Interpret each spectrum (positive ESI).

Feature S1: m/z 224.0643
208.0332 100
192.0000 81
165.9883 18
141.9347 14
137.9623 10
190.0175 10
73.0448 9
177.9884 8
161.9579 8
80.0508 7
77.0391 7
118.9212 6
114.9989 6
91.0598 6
No formula scored well. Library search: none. tR 31.3 min.

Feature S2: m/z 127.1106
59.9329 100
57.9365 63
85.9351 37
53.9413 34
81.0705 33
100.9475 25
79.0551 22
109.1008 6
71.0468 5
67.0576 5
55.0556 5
Best ion formula, uncertain: C8H15O+. The call may need more than this one scan. Much of the strong signal is not assigned to this ion. tR 31.3 min.

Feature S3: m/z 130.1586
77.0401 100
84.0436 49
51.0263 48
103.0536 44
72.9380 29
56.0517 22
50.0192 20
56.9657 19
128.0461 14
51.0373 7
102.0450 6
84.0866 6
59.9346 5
Ion formula C8H20N+; adduct and structure open. Much of the strong signal is not assigned to this ion. tR 31.4 min.

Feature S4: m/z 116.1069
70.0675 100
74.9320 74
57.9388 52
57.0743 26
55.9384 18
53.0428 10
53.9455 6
Best ion formula, uncertain: C6H14NO+. Much of the strong signal is not assigned to this ion. tR 31.5 min.

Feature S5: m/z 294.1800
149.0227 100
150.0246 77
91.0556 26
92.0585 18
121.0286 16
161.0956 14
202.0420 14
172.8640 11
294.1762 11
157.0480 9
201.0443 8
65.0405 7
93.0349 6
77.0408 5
Best ion formula, uncertain: C15H24N3O3+. Estimated probability 0.57. tR 32.0 min.
Peak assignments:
- 121.0286: C7H5O2+
- 149.0227: C8H5O3+
- 161.0956: C11H13O+

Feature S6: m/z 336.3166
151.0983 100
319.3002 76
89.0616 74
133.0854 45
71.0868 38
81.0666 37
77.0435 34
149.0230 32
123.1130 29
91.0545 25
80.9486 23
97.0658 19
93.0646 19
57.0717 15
By mass alone: 97.0658 C6H9O+, 91.0545 C7H7+, 71.0868 C5H11+. No formula scored well. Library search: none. tR 32.3 min.

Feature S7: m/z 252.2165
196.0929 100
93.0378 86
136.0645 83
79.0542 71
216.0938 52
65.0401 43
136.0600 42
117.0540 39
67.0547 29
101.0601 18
No formula scored well. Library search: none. tR 32.4 min.

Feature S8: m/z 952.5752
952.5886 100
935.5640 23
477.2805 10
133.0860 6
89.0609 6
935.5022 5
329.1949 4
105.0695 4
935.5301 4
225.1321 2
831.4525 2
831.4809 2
By mass alone: 105.0695 C8H9+, 89.0609 C4H9O2+. No formula scored well. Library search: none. tR 32.5 min.

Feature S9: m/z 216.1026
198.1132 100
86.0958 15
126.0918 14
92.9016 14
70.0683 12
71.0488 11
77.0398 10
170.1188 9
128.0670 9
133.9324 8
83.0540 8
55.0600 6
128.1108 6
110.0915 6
Best ion formula, uncertain: C13H14NO2+. The call may need more than this one scan. Much of the strong signal is not assigned to this ion. tR 32.6 min.

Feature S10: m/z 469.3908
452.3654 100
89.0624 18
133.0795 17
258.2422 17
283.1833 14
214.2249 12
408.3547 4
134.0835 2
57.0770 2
Mass differences fit NH3 to 452.3654. Candidate ion formulas, none certain: C26H53N4OS+ (74% of fragment height); C27H54N2O2P+ (62% of fragment height). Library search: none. tR 32.6 min.

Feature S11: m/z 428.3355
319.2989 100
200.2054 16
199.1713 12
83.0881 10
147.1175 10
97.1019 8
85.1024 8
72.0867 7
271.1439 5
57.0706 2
Candidate ion formulas, none certain: C24H46NO5+ (57% of fragment height). Assuming C24H46NO5+: main product ions: 319.2989 C22H39O+, 147.1175 C11H15+, 97.1019 C7H13+, 85.1024 C6H13+. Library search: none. tR 32.7 min.

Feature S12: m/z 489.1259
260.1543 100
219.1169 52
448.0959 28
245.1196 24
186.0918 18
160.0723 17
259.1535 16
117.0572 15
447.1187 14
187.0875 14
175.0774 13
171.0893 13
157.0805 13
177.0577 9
Best ion formula, uncertain: C21H22ClN6O6+. tR 32.7 min.

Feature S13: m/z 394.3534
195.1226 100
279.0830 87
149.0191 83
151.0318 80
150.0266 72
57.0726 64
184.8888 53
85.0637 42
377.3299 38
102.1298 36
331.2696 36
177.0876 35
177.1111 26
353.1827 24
Best ion formula, uncertain: C21H48NO5+. The call may need more than this one scan. tR 32.7 min.

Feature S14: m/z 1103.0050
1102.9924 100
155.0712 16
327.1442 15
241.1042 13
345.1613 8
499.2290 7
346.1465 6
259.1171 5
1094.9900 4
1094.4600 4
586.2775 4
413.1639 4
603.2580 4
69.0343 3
By mass alone: 155.0712 C8H11O3+, 69.0343 C4H5O+. No formula scored well. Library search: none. tR 32.7 min.

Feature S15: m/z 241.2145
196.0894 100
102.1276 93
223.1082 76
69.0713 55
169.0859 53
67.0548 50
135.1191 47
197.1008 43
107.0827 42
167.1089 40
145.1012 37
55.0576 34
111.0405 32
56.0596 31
No formula scored well. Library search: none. tR 32.9 min.

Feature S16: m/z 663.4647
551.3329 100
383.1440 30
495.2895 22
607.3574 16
Best ion formula, uncertain: C33H68NaO11+. Another ion of the same compound would help confirm this. tR 33.0 min.

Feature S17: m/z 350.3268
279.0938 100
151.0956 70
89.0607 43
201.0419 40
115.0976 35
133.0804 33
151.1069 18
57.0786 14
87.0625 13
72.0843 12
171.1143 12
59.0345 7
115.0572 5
Best ion formula, uncertain: C19H44NO4+. The call may need more than this one scan. Much of the strong signal is not assigned to this ion. tR 33.3 min.

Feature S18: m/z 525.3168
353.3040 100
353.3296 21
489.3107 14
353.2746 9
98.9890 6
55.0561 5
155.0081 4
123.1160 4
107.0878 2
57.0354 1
Tentatively the lipid LPG 19:1 (C25H49O9P, [M+H]+). Estimated probability 0.51. tR 33.4 min.
Peak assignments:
- 353.3040: C22H41O3+

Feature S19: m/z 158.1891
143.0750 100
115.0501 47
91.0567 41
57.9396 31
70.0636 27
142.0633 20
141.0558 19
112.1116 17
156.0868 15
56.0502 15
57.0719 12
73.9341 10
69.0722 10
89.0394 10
No formula scored well. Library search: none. tR 33.7 min.

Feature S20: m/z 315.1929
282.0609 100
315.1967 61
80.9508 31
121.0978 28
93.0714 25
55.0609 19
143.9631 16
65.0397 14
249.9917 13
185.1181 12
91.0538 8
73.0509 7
By mass alone: 91.0538 C7H7+, 65.0397 C5H5+. No formula scored well. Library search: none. tR 33.7 min.

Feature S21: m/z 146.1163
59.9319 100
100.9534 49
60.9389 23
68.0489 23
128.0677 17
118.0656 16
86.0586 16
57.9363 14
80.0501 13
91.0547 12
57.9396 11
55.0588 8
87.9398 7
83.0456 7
No formula scored well. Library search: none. tR 33.7 min.

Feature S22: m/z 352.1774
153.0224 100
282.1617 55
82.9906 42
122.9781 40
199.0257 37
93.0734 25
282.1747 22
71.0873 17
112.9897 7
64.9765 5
Candidate ion formulas, none certain: C18H27ClN3O2+ (68% of fragment height). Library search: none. tR 33.7 min.

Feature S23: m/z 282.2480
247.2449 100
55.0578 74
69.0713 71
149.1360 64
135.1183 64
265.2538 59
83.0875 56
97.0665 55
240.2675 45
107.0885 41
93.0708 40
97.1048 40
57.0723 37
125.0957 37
No formula scored well. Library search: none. tR 33.7 min.

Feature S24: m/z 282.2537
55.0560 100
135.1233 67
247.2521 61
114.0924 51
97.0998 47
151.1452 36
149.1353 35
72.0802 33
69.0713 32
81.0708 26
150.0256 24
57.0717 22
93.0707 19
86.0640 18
By mass alone: 114.0924 C6H12NO+, 93.0707 C7H9+, 81.0708 C6H9+, 72.0802 C4H10N+. No formula scored well. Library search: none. tR 33.8 min.

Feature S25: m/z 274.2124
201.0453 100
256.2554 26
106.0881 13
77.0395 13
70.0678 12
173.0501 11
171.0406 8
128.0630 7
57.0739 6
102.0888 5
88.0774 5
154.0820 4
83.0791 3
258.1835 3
Best ion formula, uncertain: C13H28N3O3+. The call may need more than this one scan. tR 33.8 min.

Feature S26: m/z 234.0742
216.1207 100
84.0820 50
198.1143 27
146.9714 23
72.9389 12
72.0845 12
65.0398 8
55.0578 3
By mass alone: 84.0820 C5H10N+, 65.0398 C5H5+. No formula scored well. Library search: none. tR 34.1 min.

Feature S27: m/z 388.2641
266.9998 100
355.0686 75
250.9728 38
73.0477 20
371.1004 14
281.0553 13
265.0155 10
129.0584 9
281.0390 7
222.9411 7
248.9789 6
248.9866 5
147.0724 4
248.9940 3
Likely siloxane background ion. Estimated probability 0.95. tR 34.1 min.

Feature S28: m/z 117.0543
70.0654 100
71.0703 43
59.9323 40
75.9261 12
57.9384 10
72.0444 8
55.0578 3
By mass alone: 72.0444 C3H6NO+. No formula scored well. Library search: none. tR 34.3 min.

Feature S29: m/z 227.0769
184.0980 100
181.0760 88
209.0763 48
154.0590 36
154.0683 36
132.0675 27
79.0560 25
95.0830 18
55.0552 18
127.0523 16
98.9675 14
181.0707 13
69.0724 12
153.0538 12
No formula scored well. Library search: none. tR 34.3 min.

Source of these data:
Source given for the study: vinegar
Acquired on: Agilent 5977B,  TripleTOF5600
Material: commercial vinegar
Title: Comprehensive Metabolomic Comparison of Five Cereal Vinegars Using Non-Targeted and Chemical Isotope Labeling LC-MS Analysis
